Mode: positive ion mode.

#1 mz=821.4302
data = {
    149.1333: 4,
    162.9970: 5,
    165.0925: 15,
    166.0944: 6,
    173.1334: 8,
    184.0760: 6,
    199.0193: (13, "C6H8NaO6+"),
    217.0321: 59,
    218.0358: 7,
    219.0369: 6,
    262.7868: 4,
    295.2251: (6, "C18H31O3+"),
    361.1022: 4,
    391.2413: 6,
    401.3545: 4,
    411.2025: 5,
    447.2659: 6,
    469.2852: 4,
    469.3652: 100,
    470.3641: 22,
    477.3243: 4,
    626.1098: 4,
    627.3875: 11,
    628.3817: 5,
    645.3985: 53,
    646.4000: (31, "C35H59NaO9+•"),
    647.4045: 9,
    821.4302: (21, "C41H66NaO15+ (precursor)")
}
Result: Best ion formula, uncertain: C41H66NaO15+. A better scan would help confirm this. Confidence 0.74. It comes off at 529 s.

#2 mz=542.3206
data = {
    44.9954: 10,
    104.1080: 66,
    109.0988: 15,
    146.9811: (15, "C2H5NaO4P+"),
    150.0971: 10,
    161.1304: 16,
    163.1447: 13,
    167.0801: 21,
    178.1332: 10,
    182.1188: 11,
    184.0799: 19,
    193.1642: 10,
    194.1268: 10,
    221.0146: 14,
    223.1214: 10,
    257.7809: 10,
    266.1778: 10,
    322.9800: 10,
    336.2271: (11, "C16H35NO4P+"),
    337.2693: (38, "C19H38NaO3+"),
    345.2042: 10,
    366.3310: (11, "C21H45NNaO2+"),
    367.3337: 10,
    371.1813: 13,
    395.2611: 10,
    483.2466: (100, "C23H41NaO7P+ loss of C3H9N"),
    484.2548: 50,
    542.3270: 25
}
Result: A weak lead: LPC 18:2, C26H50NO7P, [M+Na]+. Confidence 0.58. It comes off at 530 s.

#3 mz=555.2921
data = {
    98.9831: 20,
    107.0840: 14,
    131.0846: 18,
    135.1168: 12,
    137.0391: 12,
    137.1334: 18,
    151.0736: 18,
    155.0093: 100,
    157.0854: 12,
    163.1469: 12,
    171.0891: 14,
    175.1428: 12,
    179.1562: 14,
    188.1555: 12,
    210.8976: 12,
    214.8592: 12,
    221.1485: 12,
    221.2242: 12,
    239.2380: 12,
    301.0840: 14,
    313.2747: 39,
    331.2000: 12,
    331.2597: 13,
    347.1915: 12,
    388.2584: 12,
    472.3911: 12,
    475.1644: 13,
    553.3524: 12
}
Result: Best ion formula, uncertain: C25H48O11P+. A better scan would help confirm this. It comes off at 534 s.

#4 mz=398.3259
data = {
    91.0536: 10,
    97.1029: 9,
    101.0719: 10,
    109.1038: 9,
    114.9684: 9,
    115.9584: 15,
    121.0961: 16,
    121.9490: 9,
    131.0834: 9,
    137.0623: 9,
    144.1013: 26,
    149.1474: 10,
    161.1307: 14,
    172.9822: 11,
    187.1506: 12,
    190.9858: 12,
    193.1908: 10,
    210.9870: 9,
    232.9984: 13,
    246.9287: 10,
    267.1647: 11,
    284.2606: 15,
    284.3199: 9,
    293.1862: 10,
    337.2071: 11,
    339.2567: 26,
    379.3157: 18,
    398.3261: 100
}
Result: Best ion formula, uncertain: C23H44NO4+. A better scan would help confirm this. It comes off at 535 s.

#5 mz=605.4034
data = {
    95.0474: 7,
    133.0647: (8, "C9H9O+"),
    137.0966: 10,
    140.0676: 9,
    161.1017: 8,
    161.1295: 7,
    163.1149: 9,
    165.0895: (100, "C10H13O2+"),
    166.0944: 19,
    169.1031: 7,
    170.9979: 8,
    175.0807: 7,
    193.1338: 9,
    239.1354: 8,
    285.1852: (7, "C19H25O2+"),
    299.1416: (7, "C22H19O+"),
    317.2179: 8,
    331.2327: 11,
    332.7371: 8,
    347.6617: 7,
    351.2512: (9, "C21H35O4+"),
    377.3300: 8,
    381.1934: 9,
    431.6693: 8,
    460.1836: 7,
    491.2782: 8,
    584.2628: 8,
    603.3597: 10
}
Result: Best ion formula, uncertain: C35H57O8+. A better scan would help confirm this. Confidence 0.82. It comes off at 544 s.

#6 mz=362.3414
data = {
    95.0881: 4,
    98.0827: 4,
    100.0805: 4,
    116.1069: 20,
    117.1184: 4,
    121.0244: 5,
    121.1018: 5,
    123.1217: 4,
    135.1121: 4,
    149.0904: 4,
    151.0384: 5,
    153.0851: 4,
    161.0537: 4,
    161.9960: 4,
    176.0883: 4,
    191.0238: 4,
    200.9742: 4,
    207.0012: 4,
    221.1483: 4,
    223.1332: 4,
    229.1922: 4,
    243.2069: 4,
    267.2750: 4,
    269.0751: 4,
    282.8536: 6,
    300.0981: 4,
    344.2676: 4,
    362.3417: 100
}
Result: Best ion formula, uncertain: C24H44NO+. It comes off at 547 s.

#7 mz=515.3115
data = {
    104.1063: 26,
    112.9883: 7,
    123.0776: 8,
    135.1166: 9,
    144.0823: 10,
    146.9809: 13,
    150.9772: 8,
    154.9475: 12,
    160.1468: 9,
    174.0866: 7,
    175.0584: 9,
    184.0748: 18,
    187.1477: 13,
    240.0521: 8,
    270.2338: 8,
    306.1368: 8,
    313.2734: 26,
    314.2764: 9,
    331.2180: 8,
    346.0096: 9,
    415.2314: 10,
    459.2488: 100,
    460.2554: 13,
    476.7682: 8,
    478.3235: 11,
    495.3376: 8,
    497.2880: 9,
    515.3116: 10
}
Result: Precursor loses C4H8 to 459.2488. Low-mass fragments fit 135.1166 C10H15+, 104.1063 C5H14NO+. Often a marker: 104.1063 (choline); isomers are possible. Formula: undetermined. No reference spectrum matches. It comes off at 551 s.

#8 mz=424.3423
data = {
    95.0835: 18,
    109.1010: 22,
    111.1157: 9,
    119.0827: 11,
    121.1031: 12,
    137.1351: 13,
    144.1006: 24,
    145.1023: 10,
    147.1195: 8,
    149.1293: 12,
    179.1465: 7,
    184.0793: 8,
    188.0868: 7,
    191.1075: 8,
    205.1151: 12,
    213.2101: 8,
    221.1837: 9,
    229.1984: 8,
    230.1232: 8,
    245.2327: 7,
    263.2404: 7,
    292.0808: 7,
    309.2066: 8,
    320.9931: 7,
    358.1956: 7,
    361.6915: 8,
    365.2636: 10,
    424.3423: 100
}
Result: Best ion formula, uncertain: C25H46NO4+. It comes off at 553 s.

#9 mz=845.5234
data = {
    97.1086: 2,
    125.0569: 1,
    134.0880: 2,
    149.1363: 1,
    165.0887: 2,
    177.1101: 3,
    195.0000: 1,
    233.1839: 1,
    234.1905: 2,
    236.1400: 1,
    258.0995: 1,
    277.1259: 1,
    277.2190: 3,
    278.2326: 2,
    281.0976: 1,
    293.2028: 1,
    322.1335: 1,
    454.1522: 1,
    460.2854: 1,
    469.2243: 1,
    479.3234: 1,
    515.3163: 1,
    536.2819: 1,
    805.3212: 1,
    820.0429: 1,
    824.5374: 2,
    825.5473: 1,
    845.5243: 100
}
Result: Best ion formula, uncertain: C42H78NaO15+. This ion alone may not settle the call. It comes off at 558 s.

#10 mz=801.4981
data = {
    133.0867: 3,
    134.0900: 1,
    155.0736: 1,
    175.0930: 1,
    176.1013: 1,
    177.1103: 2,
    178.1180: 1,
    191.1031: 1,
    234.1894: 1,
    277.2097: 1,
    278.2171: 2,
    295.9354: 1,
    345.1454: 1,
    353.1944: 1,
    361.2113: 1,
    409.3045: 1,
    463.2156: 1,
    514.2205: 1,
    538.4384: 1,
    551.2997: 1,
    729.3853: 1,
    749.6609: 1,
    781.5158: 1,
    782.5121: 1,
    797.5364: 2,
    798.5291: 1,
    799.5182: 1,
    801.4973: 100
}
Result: Best ion formula, uncertain: C40H74NaO14+. This ion alone may not settle the call. It comes off at 559 s.

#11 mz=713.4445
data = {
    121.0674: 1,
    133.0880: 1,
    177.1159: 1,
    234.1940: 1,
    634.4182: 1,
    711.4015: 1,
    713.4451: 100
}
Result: Best ion formula, uncertain: C36H66NaO12+. This ion alone may not settle the call. It comes off at 560 s.

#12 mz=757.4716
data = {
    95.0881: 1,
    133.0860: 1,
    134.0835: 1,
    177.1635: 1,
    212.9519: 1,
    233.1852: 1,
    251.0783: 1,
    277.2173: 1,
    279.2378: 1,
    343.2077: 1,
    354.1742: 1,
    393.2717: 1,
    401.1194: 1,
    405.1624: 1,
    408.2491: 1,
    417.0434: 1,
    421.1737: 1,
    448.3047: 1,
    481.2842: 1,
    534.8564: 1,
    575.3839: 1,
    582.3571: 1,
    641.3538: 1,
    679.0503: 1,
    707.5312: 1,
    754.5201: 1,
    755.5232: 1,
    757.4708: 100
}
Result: Ion formula C38H70NaO13+; adduct and structure open. This ion alone may not settle the call. It comes off at 561 s.

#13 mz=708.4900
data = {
    107.0859: (8, "C8H11+"),
    121.0643: (19, "C8H9O+"),
    131.0679: 13,
    133.0851: (78, "C6H13O3+"),
    147.0807: (19, "C10H11O+"),
    149.0987: 12,
    163.1092: 9,
    165.0903: (41, "C10H13O2+"),
    166.0937: 9,
    177.1109: (47, "C8H17O4+"),
    191.1080: 11,
    193.1194: 10,
    209.1173: (15, "C12H17O3+"),
    211.1333: 10,
    221.1379: (12, "C10H21O5+"),
    233.1881: (76, "C16H25O+"),
    234.1892: 20,
    255.1555: 12,
    259.2047: (18, "C18H27O+"),
    265.1601: 9,
    275.2347: (8, "C19H31O+"),
    277.2154: (100, "C18H29O2+"),
    278.2177: 18,
    279.1475: 8,
    321.2395: (20, "C20H33O3+"),
    691.4631: (25, "C36H67O12+ loss of NH3"),
    692.4638: 10,
    708.4863: (41, "C36H70NO12+ (precursor)")
}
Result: C36H70NO12+; most likely C36H66O12 as [M+NH4]+. No structure assigned. Confidence 0.88. It comes off at 562 s.
Possible structures for C36H66O12 [M+NH4]+ (probability): Octoxynol-11, CC(C)(C)CC(C)(C)c1ccc(OCCOCCOCCOCCOCCOCCOCCOCCOCCOCCOCCO)cc1 (0.44); CCCCCCCCc1ccc(OCCOCCOCCOCCOCCOCCOCCOCCOCCOCCOCCO)cc1 (0.20); something else (0.36)

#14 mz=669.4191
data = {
    121.0659: 1,
    134.0881: 1,
    165.0869: (1, "C8H14NaO2+"),
    170.0912: 1,
    177.1069: 1,
    214.1180: 1,
    280.2397: 1,
    435.2171: (1, "C18H36NaO10+"),
    561.3900: 1,
    669.4192: (100, "C34H62NaO11+ (precursor)")
}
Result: C34H62NaO11+; most likely C34H62O11 as [M+Na]+. No structure assigned. This ion alone may not settle the call. Confidence 0.90. It comes off at 563 s.

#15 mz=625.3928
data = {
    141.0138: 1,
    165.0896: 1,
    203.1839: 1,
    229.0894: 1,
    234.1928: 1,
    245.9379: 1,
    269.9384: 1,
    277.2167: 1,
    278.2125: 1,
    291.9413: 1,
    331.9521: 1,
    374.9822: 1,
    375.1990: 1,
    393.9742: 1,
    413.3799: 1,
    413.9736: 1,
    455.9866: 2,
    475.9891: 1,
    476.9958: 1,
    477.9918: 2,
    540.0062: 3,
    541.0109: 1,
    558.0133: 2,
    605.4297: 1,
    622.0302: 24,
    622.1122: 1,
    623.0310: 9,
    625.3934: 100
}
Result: Ion formula C32H58NaO10+; adduct and structure open. This ion alone may not settle the call. It comes off at 564 s.

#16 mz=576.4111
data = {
    121.0640: (42, "C8H9O+"),
    131.0713: 9,
    133.0857: (68, "C6H13O3+"),
    134.0872: 11,
    147.0813: 44,
    148.0856: 12,
    149.0965: (18, "C10H13O+"),
    165.0914: 38,
    166.0938: 14,
    167.1050: (11, "C10H15O2+"),
    177.1125: 43,
    191.1030: 11,
    209.1163: (14, "C12H17O3+"),
    221.1391: (10, "C13H19NO2+•"),
    233.1888: (100, "C16H25O+"),
    234.1913: 23,
    237.1530: 10,
    255.1610: (12, "C17H21NO+•"),
    259.2043: (18, "C18H27O+"),
    271.1497: 11,
    277.2158: (94, "C18H29O2+"),
    278.2183: 27,
    313.2688: 10,
    321.2419: 10,
    359.2041: (14, "C18H31O7+"),
    447.2583: (13, "C22H39O9+"),
    559.3869: 33,
    560.3811: 14
}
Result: Tentatively Anapoe-X-114, CC(C)(C)CC(C)(C)c1ccc(OCCOCCOCCOCCOCCOCCOCCOCCO)cc1 (C30H54O9, [M+NH4]+). Confidence 0.58. It comes off at 565 s.
Possible structures for C30H54O9 [M+NH4]+ (probability): Anapoe-X-114, CC(C)(C)CC(C)(C)c1ccc(OCCOCCOCCOCCOCCOCCOCCOCCO)cc1 (0.58); something else (0.42)

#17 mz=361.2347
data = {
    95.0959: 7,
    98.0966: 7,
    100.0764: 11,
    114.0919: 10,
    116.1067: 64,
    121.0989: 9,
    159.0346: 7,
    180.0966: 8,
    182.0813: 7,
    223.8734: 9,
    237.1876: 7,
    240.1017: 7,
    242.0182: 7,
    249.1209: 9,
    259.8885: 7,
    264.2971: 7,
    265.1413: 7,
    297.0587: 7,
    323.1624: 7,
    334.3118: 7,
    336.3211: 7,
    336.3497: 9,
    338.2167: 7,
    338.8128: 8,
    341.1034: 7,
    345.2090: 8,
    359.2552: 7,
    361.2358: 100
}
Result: Low-mass fragments fit 116.1067 C6H14NO+, 98.0966 C6H12N+. Formula: undetermined. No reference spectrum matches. It comes off at 569 s.

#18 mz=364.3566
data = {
    45.9605: 1,
    56.9736: 1,
    57.0276: 1,
    100.0776: 4,
    109.1020: 1,
    114.0909: (2, "C6H12NO+"),
    116.1058: (24, "C6H14NO+"),
    117.1084: 2,
    119.0904: 1,
    123.1159: (2, "C9H15+"),
    126.0258: 1,
    140.1089: 1,
    141.0799: 1,
    164.9850: 1,
    195.1140: 1,
    221.1867: 1,
    251.7811: 1,
    255.0841: 1,
    266.2426: 1,
    310.6609: 1,
    321.3352: 1,
    324.7363: 1,
    334.3110: (1, "C22H40NO+ loss of C2H6"),
    361.4003: 1,
    362.2410: 4,
    362.2778: 1,
    362.3437: 2,
    364.3577: (100, "C24H46NO+ (precursor)")
}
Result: Best ion formula, uncertain: C24H46NO+. Confidence 0.67. It comes off at 570 s.
Possible structures for C24H45NO [M+H]+ (probability): 4-methyl-N-[(9Z,12Z)-octadeca-9,12-dienyl]pentanamide, CCCCCC=CCC=CCCCCCCCCNC(=O)CCC(C)C (0.19); something else (0.81)

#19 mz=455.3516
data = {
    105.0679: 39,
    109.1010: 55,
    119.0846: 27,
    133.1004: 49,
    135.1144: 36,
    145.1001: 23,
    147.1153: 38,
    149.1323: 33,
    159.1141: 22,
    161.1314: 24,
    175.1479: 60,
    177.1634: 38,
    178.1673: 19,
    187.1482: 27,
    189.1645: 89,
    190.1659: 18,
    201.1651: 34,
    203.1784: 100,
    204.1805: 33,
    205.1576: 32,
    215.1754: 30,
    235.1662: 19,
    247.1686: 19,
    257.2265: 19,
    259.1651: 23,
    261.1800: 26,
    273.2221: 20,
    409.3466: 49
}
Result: Ion formula C30H47O3+; adduct and structure open. It comes off at 573 s.

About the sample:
Organisms in the study include: Homo sapiens, Rattus norvegicus
MS platform: maXis
Preparation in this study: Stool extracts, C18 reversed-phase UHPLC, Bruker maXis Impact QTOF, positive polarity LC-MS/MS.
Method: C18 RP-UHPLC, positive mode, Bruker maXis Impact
Material: stool
Data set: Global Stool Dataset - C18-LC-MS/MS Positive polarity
